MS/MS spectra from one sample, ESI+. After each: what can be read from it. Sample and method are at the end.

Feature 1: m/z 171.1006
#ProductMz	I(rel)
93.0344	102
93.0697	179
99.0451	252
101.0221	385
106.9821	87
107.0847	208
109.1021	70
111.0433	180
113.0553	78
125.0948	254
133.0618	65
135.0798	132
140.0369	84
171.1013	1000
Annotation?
C9H15O3+; most likely C9H14O3 as [M+H]+. No structure assigned. Retention 4.2 min.

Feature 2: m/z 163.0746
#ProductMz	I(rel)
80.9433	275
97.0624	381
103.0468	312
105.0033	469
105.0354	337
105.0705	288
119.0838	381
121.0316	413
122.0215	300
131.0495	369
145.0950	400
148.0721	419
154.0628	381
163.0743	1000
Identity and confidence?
Tentative composition C10H11O2+. This scan alone may not settle the call. Much of the strong signal is not assigned to this ion. Retention 4.3 min.

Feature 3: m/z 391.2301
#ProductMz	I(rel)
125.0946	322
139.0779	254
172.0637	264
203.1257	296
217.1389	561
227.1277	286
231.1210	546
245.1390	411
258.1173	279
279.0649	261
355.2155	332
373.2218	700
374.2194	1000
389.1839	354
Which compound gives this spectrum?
Tentative composition C20H33F2O5+. This scan alone may not settle the call. Retention 4.1 min.

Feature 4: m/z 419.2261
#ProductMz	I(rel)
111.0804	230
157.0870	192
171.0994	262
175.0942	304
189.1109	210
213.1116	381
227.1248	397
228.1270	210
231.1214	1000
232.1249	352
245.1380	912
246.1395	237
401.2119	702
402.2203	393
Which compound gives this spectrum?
Ion formula C20H35O9+; adduct and structure open. This scan alone may not settle the call. Retention 4.2 min.

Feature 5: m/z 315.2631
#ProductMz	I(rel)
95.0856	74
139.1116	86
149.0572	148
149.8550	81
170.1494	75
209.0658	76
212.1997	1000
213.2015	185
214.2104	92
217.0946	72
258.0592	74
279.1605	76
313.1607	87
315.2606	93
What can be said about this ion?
Tentative composition C17H35N2O3+. Retention 4.2 min.
Annotated peaks: 95.0856: C7H11+; 139.1116: C9H15O+; 212.1997: C13H26NO+; 315.2606: precursor

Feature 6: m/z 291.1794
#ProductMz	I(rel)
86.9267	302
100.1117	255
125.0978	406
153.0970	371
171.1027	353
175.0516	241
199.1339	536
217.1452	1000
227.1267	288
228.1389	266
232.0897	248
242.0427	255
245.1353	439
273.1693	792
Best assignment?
Tentative composition C14H27O6+. Much of the strong signal is not assigned to this ion. Retention 4.1 min.

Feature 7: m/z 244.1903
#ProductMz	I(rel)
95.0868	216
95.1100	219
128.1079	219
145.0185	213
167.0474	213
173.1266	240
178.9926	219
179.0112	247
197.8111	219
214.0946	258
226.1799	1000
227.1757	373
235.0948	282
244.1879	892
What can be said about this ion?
Neutral losses: H2O to 226.1799. Retention 4.2 min.

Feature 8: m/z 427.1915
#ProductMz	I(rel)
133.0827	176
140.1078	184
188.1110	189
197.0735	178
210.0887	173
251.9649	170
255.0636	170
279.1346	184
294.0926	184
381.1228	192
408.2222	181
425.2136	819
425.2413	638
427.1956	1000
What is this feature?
No annotation. Retention 4.1 min.

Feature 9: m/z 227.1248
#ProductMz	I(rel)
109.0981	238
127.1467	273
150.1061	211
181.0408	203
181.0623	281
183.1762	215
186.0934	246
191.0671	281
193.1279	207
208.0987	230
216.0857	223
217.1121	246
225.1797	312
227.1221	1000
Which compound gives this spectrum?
By mass alone: 127.1467 C9H19+. Retention 4.1 min.

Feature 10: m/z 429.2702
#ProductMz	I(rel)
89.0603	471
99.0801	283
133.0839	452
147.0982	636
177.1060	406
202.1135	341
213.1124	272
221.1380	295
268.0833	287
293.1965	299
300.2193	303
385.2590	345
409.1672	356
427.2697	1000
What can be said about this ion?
Tentative composition C19H41O10+. This scan alone may not settle the call. Much of the strong signal is not assigned to this ion. Retention 4.1 min.

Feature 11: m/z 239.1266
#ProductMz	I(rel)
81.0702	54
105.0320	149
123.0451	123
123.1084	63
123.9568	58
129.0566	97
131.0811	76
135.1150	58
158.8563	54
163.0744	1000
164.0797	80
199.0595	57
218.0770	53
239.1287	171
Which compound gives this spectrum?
C13H19O4+; most likely C13H18O4 as [M+H]+. No structure assigned. Retention 4.2 min.
Annotated peaks: 81.0702: C6H9+; 105.0320: C7H5O+; 163.0744: C10H11O2+ (loss of C3H8O2); 239.1287: precursor

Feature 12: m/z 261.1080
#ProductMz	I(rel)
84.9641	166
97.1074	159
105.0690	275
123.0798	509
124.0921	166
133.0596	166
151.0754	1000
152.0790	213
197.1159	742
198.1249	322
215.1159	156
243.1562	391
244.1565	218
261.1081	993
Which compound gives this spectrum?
Tentative composition C13H18NaO4+. This ion alone may not settle the call. Retention 4.2 min.
Annotated peaks: 105.0690: C8H9+; 123.0798: C8H11O+; 151.0754: C9H11O2+; 197.1159: C11H17O3+ (loss of C2HNaO); 261.1081: precursor

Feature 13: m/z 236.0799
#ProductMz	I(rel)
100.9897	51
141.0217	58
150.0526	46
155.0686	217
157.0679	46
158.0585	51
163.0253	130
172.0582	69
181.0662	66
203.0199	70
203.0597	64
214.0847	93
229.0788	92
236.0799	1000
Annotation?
Unassigned. Retention 4.2 min.

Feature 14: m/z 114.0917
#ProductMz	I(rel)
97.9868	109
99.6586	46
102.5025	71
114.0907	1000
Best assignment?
Ion formula C6H12NO+; adduct and structure open. This scan alone may not settle the call. Retention 4.2 min.

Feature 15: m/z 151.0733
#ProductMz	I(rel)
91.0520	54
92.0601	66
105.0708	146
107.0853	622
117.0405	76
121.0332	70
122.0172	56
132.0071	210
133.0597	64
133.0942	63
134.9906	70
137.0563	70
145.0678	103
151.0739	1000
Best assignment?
Tentative composition C7H12NaO2+. This scan alone may not settle the call. Retention 4.1 min.

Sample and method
Source: Homo sapiens
MS platform: maXis
Method: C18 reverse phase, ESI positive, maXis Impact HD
Extract: ethanol-water (1:1)
Clinical group: healthy
Material: skin swab, middle finger
Title: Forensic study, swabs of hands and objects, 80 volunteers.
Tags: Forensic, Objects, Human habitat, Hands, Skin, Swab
